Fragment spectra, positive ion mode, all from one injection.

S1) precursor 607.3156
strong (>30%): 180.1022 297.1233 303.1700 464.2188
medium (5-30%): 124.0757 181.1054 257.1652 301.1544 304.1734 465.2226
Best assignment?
Ion C33H43N4O7+, likely [M+H]+ of C33H42N4O7; structure open. This scan alone may not settle the call. (p = 0.81). RT 3.3 min.
Assigned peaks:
- 124.0757 = C7H10NO+
- 180.1022 = C10H14NO2+
- 257.1652 = C16H21N2O+
- 297.1233 = C17H17N2O3+
- 301.1544 = C17H21N2O3+
- 303.1700 = C17H23N2O3+
- 464.2188 = C26H30N3O5+

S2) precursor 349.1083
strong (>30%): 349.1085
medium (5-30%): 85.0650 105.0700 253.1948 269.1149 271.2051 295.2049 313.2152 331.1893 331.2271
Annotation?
Ion C16H22NaO5S+, likely [M+Na]+ of C16H22O5S; structure open. (p = 0.91). RT 3.6 min.
Assigned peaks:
- 85.0650 = C5H9O+
- 105.0700 = C8H9+
- 269.1149 = C15H18NaO3+
- 349.1085 = C16H22NaO5S+ (precursor)

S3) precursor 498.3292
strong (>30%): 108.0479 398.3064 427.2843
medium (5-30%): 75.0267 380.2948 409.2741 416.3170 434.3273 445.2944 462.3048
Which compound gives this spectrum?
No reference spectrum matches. No formula scored well. RT 3.3 min.

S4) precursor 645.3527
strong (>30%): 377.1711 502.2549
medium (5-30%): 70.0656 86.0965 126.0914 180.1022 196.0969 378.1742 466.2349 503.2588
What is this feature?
Ion C33H49N4O9+, likely [M+H]+ of C33H48N4O9; structure open. (p = 0.75). RT 3.2 min.
Assigned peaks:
- 70.0656 = C4H8N+
- 86.0965 = C5H12N+
- 126.0914 = C7H12NO+
- 180.1022 = C10H14NO2+
- 196.0969 = C10H14NO3+
- 377.1711 = C19H25N2O6+
- 466.2349 = C26H32N3O5+
- 502.2549 = C26H36N3O7+

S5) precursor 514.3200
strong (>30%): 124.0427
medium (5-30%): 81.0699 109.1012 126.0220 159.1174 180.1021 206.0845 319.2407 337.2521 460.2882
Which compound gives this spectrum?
Tentatively CC(CCC(=O)NCCS(C)(=O)=O)C1CCC2C3C(O)CC4CC(O)CCC4(C)C3CC(O)C12C or a related isomer (C27H47NO6S, [M+H]+). (p = 0.51). RT 3.6 min.
Possible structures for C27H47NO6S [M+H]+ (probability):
- CC(CCC(=O)NCCS(C)(=O)=O)C1CCC2C3C(O)CC4CC(O)CCC4(C)C3CC(O)C12C, p=0.25
- CC(CCC(=O)NCCS(C)(=O)=O)C1CCC2C3C(O)C(O)C4CC(O)CCC4(C)C3CCC12C (in silico), p=0.06
- none of these, p=0.69
Assigned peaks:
- 81.0699 = C6H9+
- 109.1012 = C8H13+
- 124.0427 = C3H10NO2S+
- 126.0220 = C2H8NO3S+
- 159.1174 = C12H15+
- 180.1021 = C10H14NO2+
- 206.0845 = C8H16NO3S+
- 319.2407 = C24H31+
- 337.2521 = C24H33O+
- 460.2882 = C27H42NO3S+

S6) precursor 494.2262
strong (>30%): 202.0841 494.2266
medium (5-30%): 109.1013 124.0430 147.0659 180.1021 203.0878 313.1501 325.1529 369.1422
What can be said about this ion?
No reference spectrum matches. No formula scored well. Fragments with one fitting formula: 109.1013 C8H13+. RT 3.2 min.

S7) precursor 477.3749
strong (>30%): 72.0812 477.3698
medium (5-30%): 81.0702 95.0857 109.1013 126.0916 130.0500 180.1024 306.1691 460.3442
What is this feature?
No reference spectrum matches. No formula scored well. Fragments with one fitting formula: 130.0500 C5H8NO3+, 109.1013 C8H13+, 95.0857 C7H11+, 81.0702 C6H9+, 72.0812 C4H10N+. RT 3.2 min.

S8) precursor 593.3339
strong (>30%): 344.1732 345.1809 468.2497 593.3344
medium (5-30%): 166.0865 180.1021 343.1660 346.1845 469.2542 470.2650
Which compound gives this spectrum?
[M+H]+ of C33H44N4O6; best candidate, uncertain: Urobilinogen, CCC1=C(C)C(Cc2[nH]c(Cc3[nH]c(CC4NC(=O)C(C)=C4CC)c(C)c3CCC(=O)O)c(CCC(=O)O)c2C)NC1=O. Class: Tetrapyrroles and derivatives. (p = 0.53). RT 3.2 min.
Possible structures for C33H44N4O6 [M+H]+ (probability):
- Urobilinogen, CCC1=C(C)C(Cc2[nH]c(Cc3[nH]c(CC4NC(=O)C(C)=C4CC)c(C)c3CCC(=O)O)c(CCC(=O)O)c2C)NC1=O, p=0.53
- none of these, p=0.47
Assigned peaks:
- 166.0865 = C9H12NO2+
- 180.1021 = C10H14NO2+
- 343.1660 = C19H23N2O4+
- 344.1732 = C19H24N2O4+•
- 345.1809 = C19H25N2O4+
- 468.2497 = C26H34N3O5+
- 470.2650 = C26H36N3O5+
- 593.3344 = C33H45N4O6+ (precursor)

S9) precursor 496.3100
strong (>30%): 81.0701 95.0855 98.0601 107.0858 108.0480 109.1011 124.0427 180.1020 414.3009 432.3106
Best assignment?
Tentative composition C27H46NO5S+. This scan alone may not settle the call. (p = 0.70). RT 3.5 min.
Assigned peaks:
- 81.0701 = C6H9+
- 95.0855 = C7H11+
- 98.0601 = C5H8NO+
- 107.0858 = C8H11+
- 108.0480 = C3H10NOS+
- 109.1011 = C8H13+
- 124.0427 = C3H10NO2S+
- 180.1020 = C10H14NO2+
- 414.3009 = C26H40NO3+
- 432.3106 = C26H42NO4+

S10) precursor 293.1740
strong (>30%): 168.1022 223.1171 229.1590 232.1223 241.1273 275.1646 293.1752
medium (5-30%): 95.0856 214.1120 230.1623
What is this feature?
Ion formula C17H25O4+; adduct and structure open. This scan alone may not settle the call. Some main peaks are unassigned, so the spectrum may be mixed. RT 3.3 min.

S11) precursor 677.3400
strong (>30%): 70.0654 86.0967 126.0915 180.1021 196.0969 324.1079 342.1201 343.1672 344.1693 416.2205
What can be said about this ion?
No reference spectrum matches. No formula scored well. Fragments with one fitting formula: 86.0967 C5H12N+, 70.0654 C4H8N+. RT 3.2 min.

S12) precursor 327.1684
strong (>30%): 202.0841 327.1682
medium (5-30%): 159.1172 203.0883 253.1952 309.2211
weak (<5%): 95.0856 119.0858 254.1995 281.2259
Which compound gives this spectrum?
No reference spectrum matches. No formula scored well. Fragments with one fitting formula: 159.1172 C12H15+, 119.0858 C9H11+, 95.0856 C7H11+. RT 3.3 min.

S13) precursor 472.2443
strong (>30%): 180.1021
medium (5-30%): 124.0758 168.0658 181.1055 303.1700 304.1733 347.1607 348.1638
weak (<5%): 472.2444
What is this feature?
Tentative composition C25H34N3O6+. This ion alone may not settle the call. (p = 0.71). RT 3.2 min.
Assigned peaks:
- 124.0758 = C7H10NO+
- 168.0658 = C8H10NO3+
- 180.1021 = C10H14NO2+
- 303.1700 = C17H23N2O3+
- 347.1607 = C18H23N2O5+
- 472.2444 = C25H34N3O6+ (precursor)

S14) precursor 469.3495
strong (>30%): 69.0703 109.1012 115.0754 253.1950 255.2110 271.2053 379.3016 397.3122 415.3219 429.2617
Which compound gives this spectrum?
Tentative composition C27H49O6+. This scan alone may not settle the call. (p = 0.65). RT 3.5 min.
Assigned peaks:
- 69.0703 = C5H9+
- 109.1012 = C8H13+
- 115.0754 = C6H11O2+
- 253.1950 = C19H25+
- 255.2110 = C19H27+
- 379.3016 = C27H39O+
- 397.3122 = C27H41O2+
- 415.3219 = C27H43O3+

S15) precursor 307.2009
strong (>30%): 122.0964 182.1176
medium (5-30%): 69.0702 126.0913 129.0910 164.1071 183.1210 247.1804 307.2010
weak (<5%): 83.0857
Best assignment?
Tentative composition C17H27N2O3+. (p = 0.51). RT 3.5 min.
Assigned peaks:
- 69.0702 = C5H9+
- 83.0857 = C6H11+
- 122.0964 = C8H12N+
- 126.0913 = C7H12NO+
- 129.0910 = C7H13O2+
- 164.1071 = C10H14NO+
- 182.1176 = C10H16NO2+
- 247.1804 = C15H23N2O+
- 307.2010 = C17H27N2O3+ (precursor)

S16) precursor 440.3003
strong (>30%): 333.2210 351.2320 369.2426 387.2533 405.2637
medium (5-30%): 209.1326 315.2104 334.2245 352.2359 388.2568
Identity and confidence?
Ion C24H42NO6+, likely [M+NH4]+ of C24H38O6; structure open. Class: Steroids and steroid derivatives. (p = 0.89). RT 3.4 min.
Possible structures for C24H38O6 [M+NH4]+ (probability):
- CC(CCC(=O)O)C1CCC2C3C(=O)C(O)C4CC(O)CCC4(C)C3CC(O)C12C, p=0.15
- CC(CCC(=O)O)C1CCC2C3C(O)CC4CC(O)CCC4(C)C3C(=O)C(O)C12C, p=0.11
- CC(CCC(=O)O)C1CCC2C3C(O)CC4CC(=O)C(O)CC4(C)C3CC(O)C12C, p=0.05
- none of these, p=0.69
Assigned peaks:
- 209.1326 = C16H17+
- 351.2320 = C24H31O2+
- 369.2426 = C24H33O3+
- 387.2533 = C24H35O4+
- 405.2637 = C24H37O5+

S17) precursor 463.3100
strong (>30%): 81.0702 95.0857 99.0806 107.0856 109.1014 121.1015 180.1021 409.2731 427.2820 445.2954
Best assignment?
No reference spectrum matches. No formula scored well. Fragments with one fitting formula: 121.1015 C9H13+, 109.1014 C8H13+, 107.0856 C8H11+, 95.0857 C7H11+, 81.0702 C6H9+. RT 3.2 min.

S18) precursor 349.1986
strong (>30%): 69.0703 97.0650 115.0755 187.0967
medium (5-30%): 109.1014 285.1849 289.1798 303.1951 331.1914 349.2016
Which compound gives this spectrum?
Ion C20H29O5+, likely [M+H]+ of C20H28O5; structure open. This scan alone may not settle the call. (p = 0.72). RT 3.3 min.
Assigned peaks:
- 69.0703 = C5H9+
- 97.0650 = C6H9O+
- 109.1014 = C8H13+
- 115.0755 = C6H11O2+
- 187.0967 = C9H15O4+
- 285.1849 = C19H25O2+
- 289.1798 = C18H25O3+
- 303.1951 = C19H27O3+
- 331.1914 = C20H27O4+
- 349.2016 = C20H29O5+ (precursor)

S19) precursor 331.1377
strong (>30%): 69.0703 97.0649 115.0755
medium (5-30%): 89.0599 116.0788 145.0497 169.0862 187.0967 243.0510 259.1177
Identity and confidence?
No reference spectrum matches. Ranked ion formulas (unconfirmed): C15H23O8+, score 0.33. Precursor loses C6H10O5 to 169.0862. Fragments with one fitting formula: 89.0599 C4H9O2+, 69.0703 C5H9+. RT 3.3 min.

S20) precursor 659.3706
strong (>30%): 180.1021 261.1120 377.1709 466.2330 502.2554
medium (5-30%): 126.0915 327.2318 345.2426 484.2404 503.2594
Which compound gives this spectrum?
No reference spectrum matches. No formula scored well. RT 3.6 min.

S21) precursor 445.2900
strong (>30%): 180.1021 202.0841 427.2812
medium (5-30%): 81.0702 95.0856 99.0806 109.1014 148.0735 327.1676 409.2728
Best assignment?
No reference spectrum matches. Ranked ion formulas (unconfirmed): C22H41N2O7+, score 0.68. Top candidate: [M+H]+ of C22H40N2O7. Under C22H41N2O7+: assigned ions: 427.2812 C22H39N2O6+, 180.1021 C10H14NO2+, 109.1014 C8H13+, 99.0806 C6H11O+, 95.0856 C7H11+, 81.0702 C6H9+. Precursor loses H2O to 427.2812. RT 3.3 min.

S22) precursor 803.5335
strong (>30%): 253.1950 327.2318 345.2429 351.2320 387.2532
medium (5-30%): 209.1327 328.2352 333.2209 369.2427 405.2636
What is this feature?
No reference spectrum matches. No formula scored well. RT 3.4 min.

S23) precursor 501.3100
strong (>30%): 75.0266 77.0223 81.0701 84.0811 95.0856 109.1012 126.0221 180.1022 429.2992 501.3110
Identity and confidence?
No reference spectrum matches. No formula scored well. Fragments with one fitting formula: 109.1012 C8H13+, 95.0856 C7H11+, 84.0811 C5H10N+, 81.0701 C6H9+. RT 3.6 min.

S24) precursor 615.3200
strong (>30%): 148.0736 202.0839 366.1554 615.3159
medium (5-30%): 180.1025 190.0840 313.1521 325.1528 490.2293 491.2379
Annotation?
[M+Na]+ of C33H44N4O6; best candidate, uncertain: Urobilinogen, CCC1=C(C)C(Cc2[nH]c(Cc3[nH]c(CC4NC(=O)C(C)=C4CC)c(C)c3CCC(=O)O)c(CCC(=O)O)c2C)NC1=O. Class: Tetrapyrroles and derivatives. (p = 0.63). RT 3.2 min.
Possible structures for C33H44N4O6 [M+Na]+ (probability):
- Urobilinogen, CCC1=C(C)C(Cc2[nH]c(Cc3[nH]c(CC4NC(=O)C(C)=C4CC)c(C)c3CCC(=O)O)c(CCC(=O)O)c2C)NC1=O, p=0.63
- CCC1=C(C)C(Cc2[nH]c(Cc3[nH]c(CC4NC(=O)C(CC)=C4C)c(C)c3CCC(=O)O)c(CCC(=O)O)c2C)NC1=O, p=0.04
- none of these, p=0.33
Assigned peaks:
- 148.0736 = C7H11NNaO+
- 180.1025 = C10H14NO2+
- 190.0840 = C9H13NNaO2+
- 202.0839 = C10H13NNaO2+
- 490.2293 = C26H33N3NaO5+
- 491.2379 = C28H36NaO6+
- 615.3159 = C33H44N4NaO6+ (precursor)

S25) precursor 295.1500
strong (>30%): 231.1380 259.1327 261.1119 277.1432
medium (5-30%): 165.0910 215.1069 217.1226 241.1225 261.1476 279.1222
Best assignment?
Tentative composition C11H23N2O7+. The call may need more than this one scan. Some main peaks are unassigned, so the spectrum may be mixed. RT 3.6 min.

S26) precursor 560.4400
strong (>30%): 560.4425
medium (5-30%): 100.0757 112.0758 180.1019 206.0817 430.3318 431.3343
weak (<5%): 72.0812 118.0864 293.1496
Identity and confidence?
Tentative composition C33H58N3O4+. (p = 0.77). RT 3.5 min.
Possible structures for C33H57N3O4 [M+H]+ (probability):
- CC(=O)NCCCCNCCCNC(=O)CC=C(C)C1CCC2C3C(O)CC4CC(O)CCC4(C)C3CCC12C (in silico), p=0.17
- none of these, p=0.83
Assigned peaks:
- 72.0812 = C4H10N+
- 100.0757 = C5H10NO+
- 112.0758 = C6H10NO+
- 118.0864 = C5H12NO2+
- 180.1019 = C10H14NO2+
- 206.0817 = C11H12NO3+
- 293.1496 = C15H21N2O4+
- 430.3318 = C27H44NO3+
- 560.4425 = C33H58N3O4+ (precursor)

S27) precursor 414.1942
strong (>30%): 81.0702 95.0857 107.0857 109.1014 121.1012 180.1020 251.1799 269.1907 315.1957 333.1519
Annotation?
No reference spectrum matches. Ranked ion formulas (unconfirmed): C20H32NO6S+, score 0.50. Under C20H32NO6S+: peaks explained: 333.1519 C19H25O3S+, 315.1957 C20H27O3+, 269.1907 C19H25O+, 251.1799 C19H23+, 180.1020 C10H14NO2+, 121.1012 C9H13+, 109.1014 C8H13+, 107.0857 C8H11+, 95.0857 C7H11+, 81.0702 C6H9+. RT 3.2 min.

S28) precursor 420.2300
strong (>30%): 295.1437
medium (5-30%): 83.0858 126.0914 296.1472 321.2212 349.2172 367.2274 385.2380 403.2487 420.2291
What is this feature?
Tentative composition C25H30N3O3+. (p = 0.71). RT 3.2 min.
Assigned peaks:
- 83.0858 = C6H11+
- 126.0914 = C7H12NO+
- 295.1437 = C18H19N2O2+
- 321.2212 = C23H29O+
- 349.2172 = C24H29O2+
- 367.2274 = C22H29N3O2+•
- 420.2291 = C25H30N3O3+ (precursor)

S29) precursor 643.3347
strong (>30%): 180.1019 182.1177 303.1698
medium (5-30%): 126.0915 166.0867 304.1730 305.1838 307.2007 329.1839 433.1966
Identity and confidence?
Ion C33H47N4O9+, likely [M+H]+ of C33H46N4O9; structure open. This scan alone may not settle the call. (p = 0.74). RT 3.5 min.
Assigned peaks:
- 126.0915 = C7H12NO+
- 166.0867 = C9H12NO2+
- 180.1019 = C10H14NO2+
- 182.1177 = C10H16NO2+
- 303.1698 = C17H23N2O3+
- 307.2007 = C17H27N2O3+
- 433.1966 = C22H29N2O7+

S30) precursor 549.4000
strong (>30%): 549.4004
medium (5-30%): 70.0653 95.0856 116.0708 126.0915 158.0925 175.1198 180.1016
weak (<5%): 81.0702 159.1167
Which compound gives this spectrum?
Tentatively Arg-UDCA, CC(CCC(=O)NC(CCCNC(=N)N)C(=O)O)C1CCC2C3C(O)CC4CC(O)CCC4(C)C3CCC12C or a related isomer (C30H52N4O5, [M+H]+). (p = 0.69). RT 3.5 min.
Assigned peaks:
- 70.0653 = C4H8N+
- 81.0702 = C6H9+
- 95.0856 = C7H11+
- 116.0708 = C5H10NO2+
- 126.0915 = C7H12NO+
- 158.0925 = C6H12N3O2+
- 159.1167 = C12H15+
- 175.1198 = C6H15N4O2+
- 180.1016 = C10H14NO2+
- 549.4004 = C30H53N4O5+ (precursor)

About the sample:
Source: Rattus norvegicus
Mass spectrometer: Q Exactive
Sample: material: feces
Study: ONR RatStudy
MassIVE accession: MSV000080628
